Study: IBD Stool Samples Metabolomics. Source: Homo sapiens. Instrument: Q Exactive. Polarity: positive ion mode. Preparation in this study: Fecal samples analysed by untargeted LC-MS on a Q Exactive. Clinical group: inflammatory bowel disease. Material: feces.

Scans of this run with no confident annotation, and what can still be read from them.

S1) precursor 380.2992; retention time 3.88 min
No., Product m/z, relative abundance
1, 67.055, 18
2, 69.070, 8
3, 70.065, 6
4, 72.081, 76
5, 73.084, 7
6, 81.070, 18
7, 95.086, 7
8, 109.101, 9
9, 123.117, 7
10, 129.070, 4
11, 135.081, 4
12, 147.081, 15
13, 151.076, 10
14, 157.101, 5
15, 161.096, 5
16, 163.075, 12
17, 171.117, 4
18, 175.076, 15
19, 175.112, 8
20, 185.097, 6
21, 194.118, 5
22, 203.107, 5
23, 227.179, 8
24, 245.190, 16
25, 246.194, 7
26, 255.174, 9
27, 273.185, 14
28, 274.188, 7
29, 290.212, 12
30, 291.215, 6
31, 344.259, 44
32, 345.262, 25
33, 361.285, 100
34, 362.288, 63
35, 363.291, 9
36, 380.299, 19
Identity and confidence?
Composition C22H39N2O3+; not identified further. What was isolated is the M+1 isotope of that ion. (p = 0.92)

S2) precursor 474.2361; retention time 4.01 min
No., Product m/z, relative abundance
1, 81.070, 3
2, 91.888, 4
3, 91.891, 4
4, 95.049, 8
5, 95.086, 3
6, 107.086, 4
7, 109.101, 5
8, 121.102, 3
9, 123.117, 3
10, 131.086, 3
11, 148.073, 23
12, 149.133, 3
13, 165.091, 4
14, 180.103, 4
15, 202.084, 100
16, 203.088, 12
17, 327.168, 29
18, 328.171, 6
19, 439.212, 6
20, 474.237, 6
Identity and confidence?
Low-mass fragments fit 109.101 C8H13+, 95.049 C6H7O+.

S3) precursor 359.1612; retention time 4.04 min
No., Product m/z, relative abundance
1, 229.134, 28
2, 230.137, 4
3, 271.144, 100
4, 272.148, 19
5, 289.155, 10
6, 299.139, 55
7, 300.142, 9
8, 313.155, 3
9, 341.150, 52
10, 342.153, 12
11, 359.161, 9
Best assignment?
Best ion formula, uncertain: C19H23N2O5+. (p = 0.72).
Assigned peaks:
  229.134 C14H17N2O+
  271.144 C16H19N2O2+ (C3H4O3 lost)
  289.155 C16H21N2O3+ (C3H2O2 lost)
  299.139 C17H19N2O3+ (C2H4O2 lost)
  341.150 C19H21N2O4+ (H2O lost)
  359.161 C19H23N2O5+ (precursor)

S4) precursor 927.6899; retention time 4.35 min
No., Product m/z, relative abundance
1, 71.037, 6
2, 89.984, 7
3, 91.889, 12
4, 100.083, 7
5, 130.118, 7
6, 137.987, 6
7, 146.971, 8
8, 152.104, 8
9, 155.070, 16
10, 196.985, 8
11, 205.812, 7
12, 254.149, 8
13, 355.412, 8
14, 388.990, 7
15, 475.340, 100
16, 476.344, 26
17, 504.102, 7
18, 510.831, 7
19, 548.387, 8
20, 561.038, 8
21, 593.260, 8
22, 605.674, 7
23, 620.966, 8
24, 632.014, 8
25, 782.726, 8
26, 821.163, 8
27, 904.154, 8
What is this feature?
Best ion formula, uncertain: C54H96NaO10+. Another ion of the same compound would help confirm this. (p = 0.69).
Assigned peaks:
  155.070 C8H11O3+
  475.340 C27H48NaO5+

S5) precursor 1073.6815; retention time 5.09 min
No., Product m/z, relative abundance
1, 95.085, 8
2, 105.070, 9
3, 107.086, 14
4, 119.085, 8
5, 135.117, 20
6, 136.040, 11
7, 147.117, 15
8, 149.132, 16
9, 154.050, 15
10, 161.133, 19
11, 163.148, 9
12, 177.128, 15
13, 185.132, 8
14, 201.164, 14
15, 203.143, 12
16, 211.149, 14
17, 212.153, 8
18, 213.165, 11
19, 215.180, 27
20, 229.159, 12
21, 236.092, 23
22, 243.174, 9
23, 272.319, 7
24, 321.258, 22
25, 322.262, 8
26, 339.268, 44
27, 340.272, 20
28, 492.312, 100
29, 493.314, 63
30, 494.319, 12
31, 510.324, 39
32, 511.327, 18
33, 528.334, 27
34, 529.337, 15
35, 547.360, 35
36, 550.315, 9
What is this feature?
Low-mass fragments fit 163.148 C12H19+, 161.133 C12H17+, 154.050 C7H8NO3+, 149.132 C11H17+, 147.117 C11H15+, 135.117 C10H15+, 119.085 C9H11+, 107.086 C8H11+, 105.070 C8H9+, 95.085 C7H11+.

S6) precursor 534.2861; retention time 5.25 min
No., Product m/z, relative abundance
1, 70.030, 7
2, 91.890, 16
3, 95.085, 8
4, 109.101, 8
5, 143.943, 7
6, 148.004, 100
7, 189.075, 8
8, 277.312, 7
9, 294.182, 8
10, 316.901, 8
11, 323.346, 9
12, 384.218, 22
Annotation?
Best ion formula, uncertain: C27H45NNaO6S+. (p = 0.78).
Assigned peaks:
  70.030 C3H4NO+
  95.085 C7H11+
  109.101 C8H13+
  189.075 C8H13O5+
  294.182 C18H25NNaO+
  384.218 C18H35NNaO4S+
Structure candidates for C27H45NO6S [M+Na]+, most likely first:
  CC(C1CC1C(=O)NCCS(=O)(=O)O)C1CCC2C3C(O)CC4CC(O)CCC4(C)C3CCC12C, p=0.10
  none of these, p=0.90

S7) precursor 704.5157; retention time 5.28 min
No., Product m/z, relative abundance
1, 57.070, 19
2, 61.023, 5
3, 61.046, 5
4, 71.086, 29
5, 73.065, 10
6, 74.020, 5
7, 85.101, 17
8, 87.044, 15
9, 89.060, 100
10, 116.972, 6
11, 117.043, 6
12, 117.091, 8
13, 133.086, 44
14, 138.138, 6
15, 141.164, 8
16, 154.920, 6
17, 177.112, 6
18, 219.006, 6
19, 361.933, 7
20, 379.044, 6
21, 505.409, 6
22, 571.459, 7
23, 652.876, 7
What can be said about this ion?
Tentatively CCCCCCCCCCOCCOCCOCCOCCOCCOCCOCCOCCOCCOCCOCCOCCO or a related isomer (C34H70O13, [M+NH4]+). Likely class: Organooxygen compounds. (p = 0.56).
Assigned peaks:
  57.070 C4H9+
  71.086 C5H11+
  73.065 C4H9O+
  85.101 C6H13+
  87.044 C4H7O2+
  89.060 C4H9O2+
  117.091 C6H13O2+
  133.086 C6H13O3+
  141.164 C10H21+
  177.112 C8H17O4+
  571.459 C33H63O7+
Structure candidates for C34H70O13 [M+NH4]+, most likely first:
  CCCCCCCCCCOCCOCCOCCOCCOCCOCCOCCOCCOCCOCCOCCOCCO, p=0.56
  none of these, p=0.44

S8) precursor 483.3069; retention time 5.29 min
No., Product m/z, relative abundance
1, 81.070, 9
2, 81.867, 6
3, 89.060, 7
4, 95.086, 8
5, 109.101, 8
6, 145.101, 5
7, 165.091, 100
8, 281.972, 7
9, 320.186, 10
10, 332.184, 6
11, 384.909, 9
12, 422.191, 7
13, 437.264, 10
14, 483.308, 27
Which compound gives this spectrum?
Ranked ion formulas (unconfirmed): C25H43N2O7+ (76% of fragment height). If C25H43N2O7+: peaks explained: 437.264 C23H37N2O6+, 320.186 C18H26NO4+, 165.091 C10H13O2+, 145.101 C11H13+, 109.101 C8H13+, 95.086 C7H11+, 81.070 C6H9+.

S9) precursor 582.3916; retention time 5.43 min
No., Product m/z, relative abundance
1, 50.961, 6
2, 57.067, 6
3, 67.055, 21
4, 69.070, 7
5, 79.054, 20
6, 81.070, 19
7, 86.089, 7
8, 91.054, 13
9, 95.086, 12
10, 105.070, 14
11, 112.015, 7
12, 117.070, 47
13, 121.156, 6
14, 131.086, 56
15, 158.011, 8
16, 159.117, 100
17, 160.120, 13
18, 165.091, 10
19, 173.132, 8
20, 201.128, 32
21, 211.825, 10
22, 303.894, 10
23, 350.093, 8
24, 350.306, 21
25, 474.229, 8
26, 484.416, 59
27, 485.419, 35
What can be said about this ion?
Losses from the precursor: H3PO4 to 484.416. Low-mass fragments fit 173.132 C13H17+, 159.117 C12H15+, 131.086 C10H11+, 117.070 C9H9+, 105.070 C8H9+, 95.086 C7H11+, 91.054 C7H7+, 81.070 C6H9+, 79.054 C6H7+, 69.070 C5H9+, 67.055 C5H7+.

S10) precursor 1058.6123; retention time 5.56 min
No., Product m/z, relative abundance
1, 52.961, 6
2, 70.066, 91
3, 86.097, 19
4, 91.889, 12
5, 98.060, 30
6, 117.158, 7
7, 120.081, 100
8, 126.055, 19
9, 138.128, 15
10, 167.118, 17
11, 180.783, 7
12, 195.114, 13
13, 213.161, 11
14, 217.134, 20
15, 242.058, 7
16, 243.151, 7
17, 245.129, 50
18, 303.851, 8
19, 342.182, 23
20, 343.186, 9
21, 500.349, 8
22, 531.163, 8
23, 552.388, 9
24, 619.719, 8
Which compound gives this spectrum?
Likely formula C56H83N9O9S ([M+H]+, ion C56H84N9O9S+). (p = 0.81).
Assigned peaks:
  70.066 C4H8N+
  86.097 C5H12N+
  98.060 C5H8NO+
  120.081 C8H10N+
  126.055 C6H8NO2+
  138.128 C9H16N+
  167.118 C9H15N2O+
  213.161 C11H21N2O2+
  217.134 C13H17N2O+
Structure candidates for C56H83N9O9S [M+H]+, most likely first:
  Cyclolinopeptide B, CCC(C)C1NC(=O)C(C(C)C)NC(=O)C(Cc2ccccc2)NC(=O)C(Cc2ccccc2)NC(=O)C2CCCN2C(=O)C2CCCN2C(=O)C(C(C)CC)NC(=O)C(CC(C)C)NC(=O)C(CCSC)NC1=O, p=0.28
  CCC(C)C1NC(=O)C(CCSC)NC(=O)C(C(C)CC)NC(=O)C(C(C)C)NC(=O)C(Cc2ccccc2)NC(=O)C(Cc2ccccc2)NC(=O)C2CCCN2C(=O)C2CCCN2C(=O)C(C(C)CC)NC1=O, p=0.04
  none of these, p=0.68

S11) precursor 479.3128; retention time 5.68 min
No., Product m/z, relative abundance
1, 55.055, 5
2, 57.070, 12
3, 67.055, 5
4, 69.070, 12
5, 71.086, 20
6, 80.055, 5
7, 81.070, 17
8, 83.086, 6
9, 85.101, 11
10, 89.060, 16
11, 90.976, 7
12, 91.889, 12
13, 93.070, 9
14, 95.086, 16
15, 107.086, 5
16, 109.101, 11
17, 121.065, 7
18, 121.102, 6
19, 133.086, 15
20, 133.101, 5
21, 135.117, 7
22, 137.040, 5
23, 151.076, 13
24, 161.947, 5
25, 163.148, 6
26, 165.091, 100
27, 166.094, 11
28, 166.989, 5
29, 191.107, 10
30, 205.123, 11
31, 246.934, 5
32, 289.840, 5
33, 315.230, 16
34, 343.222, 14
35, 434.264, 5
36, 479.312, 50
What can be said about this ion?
Best ion formula, uncertain: C29H44NaO4+. Another ion of the same compound would help confirm this. (p = 0.60).
Assigned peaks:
  55.055 C4H7+
  57.070 C4H9+
  67.055 C5H7+
  69.070 C5H9+
  71.086 C5H11+
  81.070 C6H9+
  83.086 C6H11+
  85.101 C6H13+
  93.070 C7H9+
  95.086 C7H11+
  107.086 C8H11+
  109.101 C8H13+
  121.065 C8H9O+
  121.102 C9H13+
  133.101 C10H13+
  135.117 C10H15+
  151.076 C9H11O2+
  163.148 C12H19+
  165.091 C10H13O2+
  191.107 C12H15O2+
  205.123 C13H17O2+
  315.230 C19H32NaO2+
  479.312 C29H44NaO4+ (precursor)

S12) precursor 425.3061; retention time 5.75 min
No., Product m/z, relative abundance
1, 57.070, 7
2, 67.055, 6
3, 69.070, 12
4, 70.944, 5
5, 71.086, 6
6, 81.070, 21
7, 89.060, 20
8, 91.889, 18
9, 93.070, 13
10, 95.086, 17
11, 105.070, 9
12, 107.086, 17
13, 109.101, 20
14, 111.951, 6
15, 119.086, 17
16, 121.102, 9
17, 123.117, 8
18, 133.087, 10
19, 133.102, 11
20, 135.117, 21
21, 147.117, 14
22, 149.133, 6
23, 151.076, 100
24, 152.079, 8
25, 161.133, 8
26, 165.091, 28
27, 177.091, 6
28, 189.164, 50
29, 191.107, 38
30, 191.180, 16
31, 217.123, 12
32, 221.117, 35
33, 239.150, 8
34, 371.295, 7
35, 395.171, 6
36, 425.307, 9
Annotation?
Best ion formula, uncertain: C28H41O3+. (p = 0.78).
Assigned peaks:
  57.070 C4H9+
  67.055 C5H7+
  69.070 C5H9+
  71.086 C5H11+
  81.070 C6H9+
  93.070 C7H9+
  95.086 C7H11+
  105.070 C8H9+
  107.086 C8H11+
  109.101 C8H13+
  119.086 C9H11+
  121.102 C9H13+
  123.117 C9H15+
  133.102 C10H13+
  135.117 C10H15+
  147.117 C11H15+
  149.133 C11H17+
  151.076 C9H11O2+
  161.133 C12H17+
  165.091 C10H13O2+
  177.091 C11H13O2+
  189.164 C14H21+
  191.107 C12H15O2+
  191.180 C14H23+
  217.123 C14H17O2+
  221.117 C13H17O3+
  371.295 C25H39O2+ (C3H2O lost)
  425.307 C28H41O3+ (precursor)

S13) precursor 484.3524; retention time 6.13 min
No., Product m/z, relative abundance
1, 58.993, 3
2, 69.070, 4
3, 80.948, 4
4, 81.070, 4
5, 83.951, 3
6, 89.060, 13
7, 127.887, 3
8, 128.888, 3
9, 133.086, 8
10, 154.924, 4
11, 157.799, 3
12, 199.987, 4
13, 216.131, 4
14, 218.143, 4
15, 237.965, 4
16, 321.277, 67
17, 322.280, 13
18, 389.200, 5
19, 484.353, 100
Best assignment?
Low-mass fragments fit 133.086 C6H13O3+, 89.060 C4H9O2+, 81.070 C6H9+, 69.070 C5H9+. Possible markers: 89.060 (polyethylene glycol unit).

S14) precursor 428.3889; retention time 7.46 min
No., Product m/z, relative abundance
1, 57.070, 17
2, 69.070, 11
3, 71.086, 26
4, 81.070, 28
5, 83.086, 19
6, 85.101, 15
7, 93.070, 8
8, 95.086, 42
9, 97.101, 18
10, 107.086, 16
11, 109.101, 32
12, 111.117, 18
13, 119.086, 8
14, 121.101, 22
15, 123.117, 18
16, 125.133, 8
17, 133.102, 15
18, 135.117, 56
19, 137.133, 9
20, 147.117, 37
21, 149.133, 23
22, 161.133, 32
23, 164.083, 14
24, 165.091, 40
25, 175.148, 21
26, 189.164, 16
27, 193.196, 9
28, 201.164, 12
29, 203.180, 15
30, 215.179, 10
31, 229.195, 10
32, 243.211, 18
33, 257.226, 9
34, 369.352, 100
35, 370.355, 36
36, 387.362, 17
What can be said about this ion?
Best ion formula, uncertain: C29H50NO+. (p = 0.60).
Assigned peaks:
  57.070 C4H9+
  69.070 C5H9+
  71.086 C5H11+
  81.070 C6H9+
  83.086 C6H11+
  85.101 C6H13+
  93.070 C7H9+
  95.086 C7H11+
  97.101 C7H13+
  107.086 C8H11+
  109.101 C8H13+
  111.117 C8H15+
  119.086 C9H11+
  121.101 C9H13+
  123.117 C9H15+
  125.133 C9H17+
  133.102 C10H13+
  135.117 C10H15+
  137.133 C10H17+
  147.117 C11H15+
  149.133 C11H17+
  161.133 C12H17+
  175.148 C13H19+
  189.164 C14H21+
  193.196 C14H25+
  201.164 C15H21+
  203.180 C15H23+
  215.179 C16H23+
  229.195 C17H25+
  243.211 C18H27+
  257.226 C19H29+
  369.352 C27H45+ (C2H5NO lost)
  387.362 C27H47O+ (C2H3N lost)

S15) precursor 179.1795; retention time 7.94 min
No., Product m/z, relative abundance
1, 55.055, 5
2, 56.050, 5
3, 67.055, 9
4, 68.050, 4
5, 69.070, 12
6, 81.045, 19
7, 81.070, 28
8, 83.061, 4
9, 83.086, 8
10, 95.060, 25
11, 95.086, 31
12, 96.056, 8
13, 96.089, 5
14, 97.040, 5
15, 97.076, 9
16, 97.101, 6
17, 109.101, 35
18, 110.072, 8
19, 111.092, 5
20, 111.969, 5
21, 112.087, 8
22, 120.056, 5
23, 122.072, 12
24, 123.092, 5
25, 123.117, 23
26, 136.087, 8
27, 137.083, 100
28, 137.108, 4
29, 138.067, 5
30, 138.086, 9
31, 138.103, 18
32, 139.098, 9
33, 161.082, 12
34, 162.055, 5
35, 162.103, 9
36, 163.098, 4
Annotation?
Composition C13H23+; not identified further. Much of the strong signal is not assigned to this ion.

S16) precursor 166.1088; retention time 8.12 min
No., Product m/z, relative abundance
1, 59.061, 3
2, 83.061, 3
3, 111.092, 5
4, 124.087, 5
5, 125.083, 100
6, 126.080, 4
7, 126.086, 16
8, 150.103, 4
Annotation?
Composition C7H12N5+; not identified further. A better scan would help confirm this. (p = 0.97).
Assigned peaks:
  111.092 C6H11N2+ (CHN3 lost)
  124.087 C6H10N3+ (CH2N2 lost)
  125.083 C5H9N4+ (C2H3N lost)

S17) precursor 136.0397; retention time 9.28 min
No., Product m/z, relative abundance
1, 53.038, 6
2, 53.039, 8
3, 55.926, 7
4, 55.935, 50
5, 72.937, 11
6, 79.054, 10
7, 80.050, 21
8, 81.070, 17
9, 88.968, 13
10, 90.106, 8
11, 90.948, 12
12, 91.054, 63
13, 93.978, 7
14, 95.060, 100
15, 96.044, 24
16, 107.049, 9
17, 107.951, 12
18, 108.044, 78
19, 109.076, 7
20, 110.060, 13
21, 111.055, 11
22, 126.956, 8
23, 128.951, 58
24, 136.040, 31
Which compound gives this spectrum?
Best ion formula, uncertain: C7H6NO2+. Much of the strong signal is not assigned to this ion.
